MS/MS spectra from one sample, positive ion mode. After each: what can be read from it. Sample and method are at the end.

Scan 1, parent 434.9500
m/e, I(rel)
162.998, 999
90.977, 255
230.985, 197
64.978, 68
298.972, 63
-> Reads as inorganic or metal-containing ion. Confidence 0.80. Elutes at 427 s.

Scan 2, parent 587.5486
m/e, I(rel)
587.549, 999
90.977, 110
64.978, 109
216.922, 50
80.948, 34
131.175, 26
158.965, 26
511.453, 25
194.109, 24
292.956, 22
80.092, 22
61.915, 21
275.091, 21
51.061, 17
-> Reads as inorganic or metal-containing ion. Confidence 0.80. Elutes at 431 s.

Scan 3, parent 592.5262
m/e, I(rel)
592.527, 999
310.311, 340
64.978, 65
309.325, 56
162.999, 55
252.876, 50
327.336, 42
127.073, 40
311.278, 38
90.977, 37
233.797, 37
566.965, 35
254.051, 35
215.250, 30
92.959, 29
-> The ion is C35H71NNaO4+. This ion alone may not settle the call. Elutes at 427 s.

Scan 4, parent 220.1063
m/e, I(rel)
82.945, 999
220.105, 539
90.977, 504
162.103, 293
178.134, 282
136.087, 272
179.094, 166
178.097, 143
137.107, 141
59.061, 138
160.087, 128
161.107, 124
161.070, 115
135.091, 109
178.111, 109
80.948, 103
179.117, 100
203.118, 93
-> Losses from the precursor: C2H2O to 178.097. By mass alone: 161.107 C10H13N2+, 137.107 C8H13N2+, 59.061 C2H7N2+. Elutes at 428 s.

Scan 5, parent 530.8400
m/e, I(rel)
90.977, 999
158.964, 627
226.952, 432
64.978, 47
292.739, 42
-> Likely salt cluster ion: C5H9O12Cl2Na7K+. Confidence 0.85. Elutes at 422 s.

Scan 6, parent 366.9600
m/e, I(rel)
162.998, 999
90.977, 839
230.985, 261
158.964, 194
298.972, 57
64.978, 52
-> Reads as inorganic or metal-containing ion. Confidence 0.80. Elutes at 432 s.

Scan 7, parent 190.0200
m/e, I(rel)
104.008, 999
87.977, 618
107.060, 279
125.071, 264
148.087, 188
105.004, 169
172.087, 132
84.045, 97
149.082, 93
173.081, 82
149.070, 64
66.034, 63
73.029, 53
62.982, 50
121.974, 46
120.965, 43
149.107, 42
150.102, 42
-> Unassigned. Elutes at 425 s.

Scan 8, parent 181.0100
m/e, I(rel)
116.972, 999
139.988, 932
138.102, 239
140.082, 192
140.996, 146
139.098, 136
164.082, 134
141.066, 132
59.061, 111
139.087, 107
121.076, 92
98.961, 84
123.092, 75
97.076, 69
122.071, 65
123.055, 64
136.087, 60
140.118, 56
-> Reads as inorganic or metal-containing ion. A better scan would help confirm this. Confidence 0.78. Elutes at 423 s.

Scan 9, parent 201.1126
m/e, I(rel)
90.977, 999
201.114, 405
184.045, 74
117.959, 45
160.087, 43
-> Tentative composition C11H13N4+. The call may need more than this one scan. Much of the strong signal is not assigned to this ion. Elutes at 425 s.

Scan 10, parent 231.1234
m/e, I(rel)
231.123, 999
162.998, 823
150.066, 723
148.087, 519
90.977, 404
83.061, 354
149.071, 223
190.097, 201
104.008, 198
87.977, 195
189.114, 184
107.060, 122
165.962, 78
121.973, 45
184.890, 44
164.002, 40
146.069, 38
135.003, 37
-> Tentative composition C12H15N4O+. The call may need more than this one scan. Confidence 0.81. Elutes at 424 s.
Peak formulas, by exact mass: 83.061 C4H7N2+ | 107.060 C6H7N2+ | 148.087 C8H10N3+ (loss of C4H5NO) | 149.071 C8H9N2O+ (loss of C4H6N2) | 150.066 C7H8N3O+ (loss of C5H7N) | 189.114 C10H13N4+ (loss of C2H2O) | 190.097 C10H12N3O+ (loss of C2H3N) | 231.123 precursor

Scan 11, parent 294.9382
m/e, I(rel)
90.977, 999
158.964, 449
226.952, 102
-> Reads as inorganic or metal-containing ion. Confidence 0.80. Elutes at 423 s.

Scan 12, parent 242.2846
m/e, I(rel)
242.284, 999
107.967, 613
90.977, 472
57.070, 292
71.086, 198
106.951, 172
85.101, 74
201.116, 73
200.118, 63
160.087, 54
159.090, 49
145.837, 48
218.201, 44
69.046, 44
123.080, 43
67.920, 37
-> The ion is C16H36N+. Possibly formed in the source. Elutes at 427 s.

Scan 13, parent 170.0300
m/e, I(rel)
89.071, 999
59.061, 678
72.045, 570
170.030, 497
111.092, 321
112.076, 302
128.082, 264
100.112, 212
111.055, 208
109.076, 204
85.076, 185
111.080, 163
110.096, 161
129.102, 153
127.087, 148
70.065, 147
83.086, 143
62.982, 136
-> No confident match or formula. Elutes at 430 s.

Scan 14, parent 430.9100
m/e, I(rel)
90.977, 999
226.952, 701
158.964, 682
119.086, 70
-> Reads as inorganic or metal-containing ion. Confidence 0.80. Elutes at 422 s.

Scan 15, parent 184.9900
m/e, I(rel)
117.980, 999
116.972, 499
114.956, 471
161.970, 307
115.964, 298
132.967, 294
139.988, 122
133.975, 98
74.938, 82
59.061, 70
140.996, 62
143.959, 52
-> Reads as inorganic or metal-containing ion. Confidence 0.80. Elutes at 430 s.

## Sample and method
Organism: Rattus norvegicus
MS platform: Q Exactive
Preparation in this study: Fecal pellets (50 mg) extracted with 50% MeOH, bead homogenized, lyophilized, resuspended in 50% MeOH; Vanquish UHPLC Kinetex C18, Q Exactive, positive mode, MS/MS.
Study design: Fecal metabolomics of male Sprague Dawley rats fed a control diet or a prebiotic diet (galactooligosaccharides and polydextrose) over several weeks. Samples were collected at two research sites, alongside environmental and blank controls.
Sample: material: feces
Title: ONR RatStudy
Tags: Sleep Deprivation
